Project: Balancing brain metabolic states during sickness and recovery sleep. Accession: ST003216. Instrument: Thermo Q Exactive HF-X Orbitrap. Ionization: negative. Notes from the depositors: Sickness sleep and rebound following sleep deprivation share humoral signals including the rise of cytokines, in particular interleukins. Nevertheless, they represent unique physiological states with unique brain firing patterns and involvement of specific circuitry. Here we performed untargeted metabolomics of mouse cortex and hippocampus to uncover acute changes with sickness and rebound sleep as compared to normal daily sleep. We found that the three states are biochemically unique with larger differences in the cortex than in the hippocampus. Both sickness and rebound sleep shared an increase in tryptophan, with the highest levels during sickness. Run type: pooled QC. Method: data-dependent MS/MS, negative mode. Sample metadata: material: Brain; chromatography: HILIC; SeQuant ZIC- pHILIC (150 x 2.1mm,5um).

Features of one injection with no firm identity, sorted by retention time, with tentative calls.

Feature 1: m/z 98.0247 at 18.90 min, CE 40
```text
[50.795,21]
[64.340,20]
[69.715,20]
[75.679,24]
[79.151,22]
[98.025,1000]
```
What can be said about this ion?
The ion is C4H4NO2-. This scan alone may not settle the call.

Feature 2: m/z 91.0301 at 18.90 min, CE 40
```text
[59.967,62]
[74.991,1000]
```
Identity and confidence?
The ion is C5H3N2-. Another ion of the same compound would help confirm this. Much of the strong signal is not assigned to this ion. The spectrum may be mixed.

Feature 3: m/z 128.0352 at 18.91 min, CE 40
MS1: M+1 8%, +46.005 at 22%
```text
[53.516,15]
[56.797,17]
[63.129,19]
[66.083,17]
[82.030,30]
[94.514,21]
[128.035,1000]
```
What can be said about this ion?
The ion is C5H6NO3-.

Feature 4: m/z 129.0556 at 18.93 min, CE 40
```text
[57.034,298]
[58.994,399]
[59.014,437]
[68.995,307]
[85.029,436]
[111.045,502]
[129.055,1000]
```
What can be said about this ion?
Best ion formula, uncertain: C6H9O3-. The spectrum may be mixed.
Annotated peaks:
- 57.034 C3H5O- (loss of C3H4O2)
- 59.014 C2H3O2- (loss of C4H6O)
- 85.029 C4H5O2- (loss of C2H4O)
- 111.045 C6H7O2- (loss of H2O)
- 129.055 C6H9O3- (precursor)

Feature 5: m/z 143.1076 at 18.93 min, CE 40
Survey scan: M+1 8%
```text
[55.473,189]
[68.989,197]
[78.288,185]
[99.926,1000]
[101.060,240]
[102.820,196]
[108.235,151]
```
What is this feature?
Likely formula C8H16O2 ([M-H]-, ion C8H15O2-). Much of the strong signal is not assigned to this ion.

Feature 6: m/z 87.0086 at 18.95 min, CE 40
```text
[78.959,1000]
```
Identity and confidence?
Best ion formula, uncertain: C3H3O3-. May be an in-source fragment. Much of the strong signal is not assigned to this ion. The spectrum may be mixed.

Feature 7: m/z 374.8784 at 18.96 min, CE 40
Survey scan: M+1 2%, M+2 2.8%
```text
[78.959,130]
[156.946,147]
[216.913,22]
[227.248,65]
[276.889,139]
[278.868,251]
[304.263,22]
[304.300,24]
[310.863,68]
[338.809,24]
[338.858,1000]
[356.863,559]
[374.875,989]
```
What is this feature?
Likely inorganic or metal-containing ion.

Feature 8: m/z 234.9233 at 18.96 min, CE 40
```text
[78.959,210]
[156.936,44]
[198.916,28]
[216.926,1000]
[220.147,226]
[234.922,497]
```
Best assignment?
Likely inorganic or metal-containing ion. The spectrum may be mixed.

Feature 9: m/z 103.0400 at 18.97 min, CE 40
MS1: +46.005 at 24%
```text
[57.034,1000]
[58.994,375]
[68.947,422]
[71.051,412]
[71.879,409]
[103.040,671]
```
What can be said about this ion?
The ion is C4H7O3-.

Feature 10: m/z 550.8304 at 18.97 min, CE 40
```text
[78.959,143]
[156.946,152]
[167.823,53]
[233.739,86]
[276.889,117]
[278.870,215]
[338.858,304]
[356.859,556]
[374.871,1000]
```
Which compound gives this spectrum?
Likely inorganic or metal-containing ion. The spectrum may be mixed.

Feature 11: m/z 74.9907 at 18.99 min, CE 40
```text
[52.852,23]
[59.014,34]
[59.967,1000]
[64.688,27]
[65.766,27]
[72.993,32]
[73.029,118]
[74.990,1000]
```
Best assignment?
Likely formula C2H4OS ([M-H]-, ion C2H3OS-). The spectrum may be mixed.
Structure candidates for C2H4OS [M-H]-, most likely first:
- Thioacetic acid, CC(=O)S: 55%
- none of these: 45%

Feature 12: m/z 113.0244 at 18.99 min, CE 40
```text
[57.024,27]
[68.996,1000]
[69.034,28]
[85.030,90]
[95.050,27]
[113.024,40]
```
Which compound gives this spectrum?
Likely formula C5H6O3 ([M-H]-, ion C5H5O3-). Much of the strong signal is not assigned to this ion. The spectrum may be mixed.

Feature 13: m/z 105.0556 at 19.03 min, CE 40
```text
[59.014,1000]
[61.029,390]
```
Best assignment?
[M-H]- of C4H10O3; a weak lead is Diethylene glycol, OCCOCCO or something close to it. Class: Organooxygen compounds.
Annotated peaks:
- 59.014 C2H3O2- (loss of C2H6O)
- 61.029 C2H5O2- (loss of C2H4O)
Structure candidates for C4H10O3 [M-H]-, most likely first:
- Diethylene glycol, OCCOCCO: 45%
- none of these: 55%

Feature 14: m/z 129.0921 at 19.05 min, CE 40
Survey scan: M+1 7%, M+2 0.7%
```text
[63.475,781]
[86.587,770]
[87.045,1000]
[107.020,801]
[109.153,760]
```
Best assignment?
The ion is C7H13O2-. This scan alone may not settle the call. Much of the strong signal is not assigned to this ion.

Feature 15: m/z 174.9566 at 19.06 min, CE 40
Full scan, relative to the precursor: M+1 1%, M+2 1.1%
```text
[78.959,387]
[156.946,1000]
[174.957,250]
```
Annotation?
Likely Medronic acid, O=P(O)(O)CP(=O)(O)O (CH6O6P2, [M-H]-). Class: Organic phosphonic acids and derivatives.
Annotated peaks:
- 78.959 O3P- metaphosphate
- 156.946 CH3O5P2- (loss of H2O)
- 174.957 CH5O6P2- (precursor)
Structure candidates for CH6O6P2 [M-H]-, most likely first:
- Medronic acid, O=P(O)(O)CP(=O)(O)O: 81%
- none of these: 19%

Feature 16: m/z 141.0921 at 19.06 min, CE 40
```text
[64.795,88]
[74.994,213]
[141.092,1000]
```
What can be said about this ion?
The ion is C8H13O2-. May be an in-source fragment. The spectrum may be mixed.
